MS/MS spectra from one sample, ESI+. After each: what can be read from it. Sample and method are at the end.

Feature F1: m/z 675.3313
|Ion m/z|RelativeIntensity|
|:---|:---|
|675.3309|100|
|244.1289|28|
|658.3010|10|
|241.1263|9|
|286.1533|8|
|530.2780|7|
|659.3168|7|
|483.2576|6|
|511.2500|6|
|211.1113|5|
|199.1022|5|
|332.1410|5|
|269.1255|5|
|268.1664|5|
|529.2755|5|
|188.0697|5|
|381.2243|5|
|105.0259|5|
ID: Losses from the precursor: NH3 to 658.3010, C6H10O4 to 529.2755. Retention time: 2.7 min.

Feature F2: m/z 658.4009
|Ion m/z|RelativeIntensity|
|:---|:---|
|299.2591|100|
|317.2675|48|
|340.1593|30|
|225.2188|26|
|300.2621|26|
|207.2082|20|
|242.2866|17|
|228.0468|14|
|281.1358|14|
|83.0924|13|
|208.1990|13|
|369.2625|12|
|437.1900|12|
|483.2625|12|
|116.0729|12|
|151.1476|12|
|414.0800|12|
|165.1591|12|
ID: Ion formula probably C30H60NO14+. Estimated probability 0.83. Retention time: 6.2 min.
Fragment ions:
151.1476 = C11H19+
225.2188 = C15H29O+
281.1358 = C15H21O5+
317.2675 = C18H37O4+
340.1593 = C13H26NO9+

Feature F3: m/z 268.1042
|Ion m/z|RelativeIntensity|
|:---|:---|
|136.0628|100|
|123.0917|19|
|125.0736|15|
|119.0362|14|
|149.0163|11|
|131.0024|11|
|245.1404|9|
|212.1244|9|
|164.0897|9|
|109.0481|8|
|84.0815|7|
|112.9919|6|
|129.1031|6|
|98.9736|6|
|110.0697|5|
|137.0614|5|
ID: [M+H]+ of C10H13N5O4; a weak lead is Adenosine, Nc1ncnc2c1ncn2C1OC(CO)C(O)C1O or something close to it. Class: Purine nucleosides. Estimated probability 0.63. Retention time: 0.8 min.
Fragment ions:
84.0815 = C5H10N+ (loss of C5H4N4O4)
110.0697 = C5H8N3+ (loss of C5H6N2O4)
123.0917 = C7H11N2+ (loss of C3H3N3O4)
Possible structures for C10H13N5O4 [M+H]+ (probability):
Adenosine, Nc1ncnc2c1ncn2C1OC(CO)C(O)C1O, p=0.23
2-(hydroxymethyl)-5-(2-imino-1H-purin-9-yl)oxolane-3,4-diol, N=c1nc2c(c[nH]1)ncn2C1OC(CO)C(O)C1O, p=0.04
not listed, p=0.73

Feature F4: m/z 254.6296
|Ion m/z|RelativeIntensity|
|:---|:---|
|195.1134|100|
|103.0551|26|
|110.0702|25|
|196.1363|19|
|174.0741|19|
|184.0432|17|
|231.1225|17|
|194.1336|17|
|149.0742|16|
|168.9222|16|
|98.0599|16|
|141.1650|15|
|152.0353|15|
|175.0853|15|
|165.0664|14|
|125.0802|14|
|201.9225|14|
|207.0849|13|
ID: No annotation. Retention time: 2.4 min.

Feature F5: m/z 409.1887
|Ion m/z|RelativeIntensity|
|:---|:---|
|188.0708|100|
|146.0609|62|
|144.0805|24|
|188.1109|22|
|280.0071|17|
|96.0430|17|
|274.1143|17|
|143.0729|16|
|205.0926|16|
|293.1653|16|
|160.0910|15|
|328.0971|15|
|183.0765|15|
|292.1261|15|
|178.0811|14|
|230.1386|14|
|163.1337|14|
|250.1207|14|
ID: C22H25N4O4+; most likely C22H24N4O4 as [M+H]+. No structure assigned. This scan alone may not settle the call. Estimated probability 0.73. Retention time: 2.4 min.
Fragment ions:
144.0805 = C10H10N+
146.0609 = C9H8NO+
178.0811 = C5H12N3O4+
183.0765 = C8H11N2O3+
188.0708 = C11H10NO2+
205.0926 = C6H13N4O4+
250.1207 = C17H16NO+ (loss of C5H9N3O3)
292.1261 = C14H18N3O4+ (loss of C8H7N)
293.1653 = C19H21N2O+ (loss of C3H4N2O3)

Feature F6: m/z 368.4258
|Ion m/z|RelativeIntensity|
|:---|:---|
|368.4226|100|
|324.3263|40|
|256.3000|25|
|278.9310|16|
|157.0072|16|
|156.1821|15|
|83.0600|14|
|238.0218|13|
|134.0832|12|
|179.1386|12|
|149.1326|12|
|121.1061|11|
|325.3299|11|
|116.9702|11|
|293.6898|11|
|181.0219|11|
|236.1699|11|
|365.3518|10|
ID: Ion formula probably C25H54N+. Much of the strong signal is not assigned to this ion. Retention time: 8.3 min.

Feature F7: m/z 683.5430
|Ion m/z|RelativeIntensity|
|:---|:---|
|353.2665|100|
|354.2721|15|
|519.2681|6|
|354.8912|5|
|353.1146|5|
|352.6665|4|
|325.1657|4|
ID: Ion formula C38H76NaO8+; adduct and structure open. This scan alone may not settle the call. Estimated probability 0.97. Retention time: 8.4 min.

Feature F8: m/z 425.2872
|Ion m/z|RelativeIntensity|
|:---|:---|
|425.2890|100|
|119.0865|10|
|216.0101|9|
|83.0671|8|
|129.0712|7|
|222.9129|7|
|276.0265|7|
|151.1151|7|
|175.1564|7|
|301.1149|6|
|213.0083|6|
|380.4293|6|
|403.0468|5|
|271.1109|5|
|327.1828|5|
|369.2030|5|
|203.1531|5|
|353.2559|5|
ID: Ion formula probably C22H42NaO6+. This ion alone may not settle the call. Retention time: 8.6 min.

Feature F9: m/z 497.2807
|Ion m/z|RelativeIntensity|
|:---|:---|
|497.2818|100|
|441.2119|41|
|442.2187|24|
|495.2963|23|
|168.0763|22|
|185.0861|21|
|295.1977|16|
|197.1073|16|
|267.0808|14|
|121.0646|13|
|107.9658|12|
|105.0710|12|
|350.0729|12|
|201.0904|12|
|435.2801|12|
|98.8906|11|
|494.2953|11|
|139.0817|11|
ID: Ion formula probably C28H43NaO4P+. This ion alone may not settle the call. Retention time: 8.4 min.

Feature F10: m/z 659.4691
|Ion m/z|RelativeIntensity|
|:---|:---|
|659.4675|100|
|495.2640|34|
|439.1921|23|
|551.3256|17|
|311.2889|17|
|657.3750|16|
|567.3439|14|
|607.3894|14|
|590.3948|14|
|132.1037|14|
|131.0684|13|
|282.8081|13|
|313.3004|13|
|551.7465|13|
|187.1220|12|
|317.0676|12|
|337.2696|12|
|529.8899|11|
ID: Ion formula probably C34H68NaO10+. This ion alone may not settle the call. Much of the strong signal is not assigned to this ion. Retention time: 9.6 min.

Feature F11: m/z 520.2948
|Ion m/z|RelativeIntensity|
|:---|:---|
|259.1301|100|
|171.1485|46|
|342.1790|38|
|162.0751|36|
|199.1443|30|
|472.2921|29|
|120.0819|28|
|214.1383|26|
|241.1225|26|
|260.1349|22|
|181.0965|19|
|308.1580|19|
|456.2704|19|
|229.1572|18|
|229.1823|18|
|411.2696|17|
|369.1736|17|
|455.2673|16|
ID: Losses from the precursor: CH4S to 472.2921. Retention time: 4.2 min.

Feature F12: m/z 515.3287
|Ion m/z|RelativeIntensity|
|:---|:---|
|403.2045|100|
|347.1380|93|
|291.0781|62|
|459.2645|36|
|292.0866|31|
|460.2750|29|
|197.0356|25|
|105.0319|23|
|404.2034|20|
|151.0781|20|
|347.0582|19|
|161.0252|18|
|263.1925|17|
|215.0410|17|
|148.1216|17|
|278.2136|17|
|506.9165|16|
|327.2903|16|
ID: C31H48O4P+; most likely C31H47O4P as [M+H]+. No structure assigned. This scan alone may not settle the call. Estimated probability 0.83. Retention time: 9.6 min.
Fragment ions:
105.0319 = C7H5O+
197.0356 = C9H10O3P+
291.0781 = C15H16O4P+
347.1380 = C19H24O4P+ (loss of C12H24)
403.2045 = C23H32O4P+ (loss of C8H16)
459.2645 = C27H40O4P+ (loss of C4H8)
Possible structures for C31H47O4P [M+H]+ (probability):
CC(=O)CP(=O)(Oc1ccc(C(C)(C)C)cc1C(C)(C)C)Oc1ccc(C(C)(C)C)cc1C(C)(C)C (in silico), p=0.05
CC(C)(C)c1cc2c(c(C(C)(C)C)c1)OP(=O)(O)Oc1c(cc(C(C)(C)C)cc1C(C)(C)C)CCC2, p=0.05
not listed, p=0.90

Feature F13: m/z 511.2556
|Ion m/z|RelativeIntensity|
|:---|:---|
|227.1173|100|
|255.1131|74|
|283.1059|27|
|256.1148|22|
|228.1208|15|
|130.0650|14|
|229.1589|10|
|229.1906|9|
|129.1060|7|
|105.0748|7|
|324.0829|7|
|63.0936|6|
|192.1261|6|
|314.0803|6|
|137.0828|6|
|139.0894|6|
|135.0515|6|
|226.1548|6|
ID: C27H35N4O6+; most likely C27H34N4O6 as [M+H]+. No structure assigned. This scan alone may not settle the call. Estimated probability 0.88. Retention time: 4.7 min.
Fragment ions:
130.0650 = C9H8N+
226.1548 = C11H20N3O2+
227.1173 = C14H15N2O+
229.1589 = C16H21O+
229.1906 = C12H25N2O2+
255.1131 = C15H15N2O2+
283.1059 = C16H15N2O3+
324.0829 = C18H14NO5+ (loss of C9H21N3O)

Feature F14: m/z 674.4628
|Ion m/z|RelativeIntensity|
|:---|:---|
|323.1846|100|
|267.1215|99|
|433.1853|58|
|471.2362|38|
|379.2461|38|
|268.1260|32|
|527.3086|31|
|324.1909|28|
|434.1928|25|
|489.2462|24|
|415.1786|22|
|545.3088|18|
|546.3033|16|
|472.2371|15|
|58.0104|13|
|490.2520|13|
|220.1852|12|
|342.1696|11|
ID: [M+NH4]+ of C39H60O8, probably CC(C)(C)c1cc(CCC(=O)OCC(CO)(CO)COC(=O)CCc2cc(C(C)(C)C)c(O)c(C(C)(C)C)c2)cc(C(C)(C)C)c1O. This scan alone may not settle the call. Estimated probability 0.73. Retention time: 8.6 min.
Fragment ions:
267.1215 = C14H19O5+
323.1846 = C18H27O5+
342.1696 = C20H24NO4+
379.2461 = C22H35O5+
433.1853 = C23H29O8+
489.2462 = C27H37O8+ (loss of C12H27N)
545.3088 = C31H45O8+ (loss of C8H19N)
546.3033 = C30H44NO8+ (loss of C9H20)
Possible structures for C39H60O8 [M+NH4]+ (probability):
CC(C)(C)c1cc(CCC(=O)OCC(CO)(CO)COC(=O)CCc2cc(C(C)(C)C)c(O)c(C(C)(C)C)c2)cc(C(C)(C)C)c1O, p=0.73
not listed, p=0.27

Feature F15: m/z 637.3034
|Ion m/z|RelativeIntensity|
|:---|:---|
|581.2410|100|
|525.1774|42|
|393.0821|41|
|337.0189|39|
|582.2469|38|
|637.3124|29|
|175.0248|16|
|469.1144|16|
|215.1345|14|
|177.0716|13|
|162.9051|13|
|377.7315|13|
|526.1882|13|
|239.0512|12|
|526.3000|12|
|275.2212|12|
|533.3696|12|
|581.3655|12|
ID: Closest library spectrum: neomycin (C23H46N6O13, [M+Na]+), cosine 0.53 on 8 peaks; too weak to name it. Losses from the precursor: C4H8 to 581.2410. Retention time: 8.7 min.

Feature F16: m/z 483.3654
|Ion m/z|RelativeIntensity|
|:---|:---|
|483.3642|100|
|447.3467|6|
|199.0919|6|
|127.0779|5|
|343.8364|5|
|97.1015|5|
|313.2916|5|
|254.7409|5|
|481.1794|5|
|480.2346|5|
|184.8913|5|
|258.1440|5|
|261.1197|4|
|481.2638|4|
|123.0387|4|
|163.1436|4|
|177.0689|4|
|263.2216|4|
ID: Ion formula probably C26H52NaO6+. This ion alone may not settle the call. Retention time: 9.7 min.

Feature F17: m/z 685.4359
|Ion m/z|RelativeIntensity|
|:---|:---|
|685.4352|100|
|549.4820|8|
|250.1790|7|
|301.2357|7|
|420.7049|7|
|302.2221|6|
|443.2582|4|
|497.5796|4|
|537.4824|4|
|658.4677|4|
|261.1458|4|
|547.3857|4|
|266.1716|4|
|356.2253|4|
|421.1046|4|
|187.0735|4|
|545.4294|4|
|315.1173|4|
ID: Ion formula C42H63NaO4P+; adduct and structure open. This ion alone may not settle the call. Retention time: 9.0 min.

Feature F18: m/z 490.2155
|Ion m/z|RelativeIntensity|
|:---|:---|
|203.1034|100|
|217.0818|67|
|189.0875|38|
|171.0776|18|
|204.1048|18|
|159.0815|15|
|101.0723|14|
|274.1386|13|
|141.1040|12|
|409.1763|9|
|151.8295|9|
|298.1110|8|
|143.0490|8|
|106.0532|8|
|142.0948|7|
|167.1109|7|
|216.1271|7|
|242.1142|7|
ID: Not annotated. Retention time: 0.8 min.

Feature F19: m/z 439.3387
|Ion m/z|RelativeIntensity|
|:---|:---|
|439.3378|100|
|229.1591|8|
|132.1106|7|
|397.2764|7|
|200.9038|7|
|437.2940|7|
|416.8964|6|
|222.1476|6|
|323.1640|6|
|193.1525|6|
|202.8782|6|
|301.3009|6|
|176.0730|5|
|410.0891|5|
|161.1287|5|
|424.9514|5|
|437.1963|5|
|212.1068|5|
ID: Ion formula probably C24H48NaO5+. This ion alone may not settle the call. Retention time: 9.7 min.

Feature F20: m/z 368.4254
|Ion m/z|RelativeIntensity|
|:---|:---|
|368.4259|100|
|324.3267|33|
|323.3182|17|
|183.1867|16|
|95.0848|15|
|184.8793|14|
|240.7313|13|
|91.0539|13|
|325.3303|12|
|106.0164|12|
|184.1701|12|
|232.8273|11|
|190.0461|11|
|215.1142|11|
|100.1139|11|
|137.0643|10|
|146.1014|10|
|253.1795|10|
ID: Ion formula probably C25H54N+. This scan alone may not settle the call. Much of the strong signal is not assigned to this ion. Retention time: 9.3 min.

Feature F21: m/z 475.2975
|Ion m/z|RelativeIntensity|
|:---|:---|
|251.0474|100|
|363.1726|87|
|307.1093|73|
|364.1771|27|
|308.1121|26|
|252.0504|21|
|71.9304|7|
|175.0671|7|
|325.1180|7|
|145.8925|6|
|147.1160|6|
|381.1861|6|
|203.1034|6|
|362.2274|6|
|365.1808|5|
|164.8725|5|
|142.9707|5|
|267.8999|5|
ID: Ion formula probably C28H44O4P+. Retention time: 8.4 min.

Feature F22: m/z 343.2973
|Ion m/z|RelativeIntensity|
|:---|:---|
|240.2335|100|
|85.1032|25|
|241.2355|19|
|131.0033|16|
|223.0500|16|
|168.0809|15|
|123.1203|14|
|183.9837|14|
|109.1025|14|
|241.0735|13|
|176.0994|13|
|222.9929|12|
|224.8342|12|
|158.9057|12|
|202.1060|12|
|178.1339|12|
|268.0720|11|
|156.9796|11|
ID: Ion formula probably C19H39N2O3+. Much of the strong signal is not assigned to this ion. Retention time: 5.5 min.

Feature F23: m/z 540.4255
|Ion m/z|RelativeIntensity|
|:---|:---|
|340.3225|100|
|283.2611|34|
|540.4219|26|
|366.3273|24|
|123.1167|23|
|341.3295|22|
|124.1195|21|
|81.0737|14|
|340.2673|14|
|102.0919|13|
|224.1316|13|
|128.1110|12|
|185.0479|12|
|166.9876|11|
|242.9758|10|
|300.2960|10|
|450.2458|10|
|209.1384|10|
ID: Ion formula probably C31H58NO6+. Estimated probability 0.86. Retention time: 7.8 min.
Fragment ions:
102.0919 = C5H12NO+
123.1167 = C9H15+
209.1384 = C9H21O5+
283.2611 = C18H35O2+
340.3225 = C21H42NO2+
540.4219 = C31H58NO6+ precursor

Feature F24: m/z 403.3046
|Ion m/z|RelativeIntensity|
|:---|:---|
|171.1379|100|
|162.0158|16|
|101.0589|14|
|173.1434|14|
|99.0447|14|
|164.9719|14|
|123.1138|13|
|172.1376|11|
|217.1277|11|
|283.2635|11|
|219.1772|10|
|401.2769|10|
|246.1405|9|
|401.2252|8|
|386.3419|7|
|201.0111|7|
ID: Tentatively Triethylene glycol bis(2-ethylhexanoate), CCCCC(CC)C(=O)OCCOCCOCCOC(=O)C(CC)CCCC (C22H42O6, [M+H]+). Estimated probability 0.54. Retention time: 8.6 min.
Fragment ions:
99.0447 = C5H7O2+
101.0589 = C5H9O2+
171.1379 = C10H19O2+
283.2635 = C18H35O2+ (loss of C4H8O4)
Possible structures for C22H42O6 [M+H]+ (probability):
Triethylene glycol bis(2-ethylhexanoate), CCCCC(CC)C(=O)OCCOCCOCCOC(=O)C(CC)CCCC, p=0.54
not listed, p=0.46

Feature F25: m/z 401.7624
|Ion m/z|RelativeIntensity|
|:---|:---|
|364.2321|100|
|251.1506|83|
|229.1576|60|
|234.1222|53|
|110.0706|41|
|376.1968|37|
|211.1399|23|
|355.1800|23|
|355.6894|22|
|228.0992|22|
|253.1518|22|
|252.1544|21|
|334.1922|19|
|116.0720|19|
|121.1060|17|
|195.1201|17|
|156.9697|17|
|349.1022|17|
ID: Unassigned. Retention time: 4.4 min.

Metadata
Organism: Staphylococcus aureus
Acquired on: maXis
Preparation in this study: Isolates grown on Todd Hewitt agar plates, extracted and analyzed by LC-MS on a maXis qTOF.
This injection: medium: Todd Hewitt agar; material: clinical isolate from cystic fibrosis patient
Dataset: CF Strains Todd Hewitt Agar
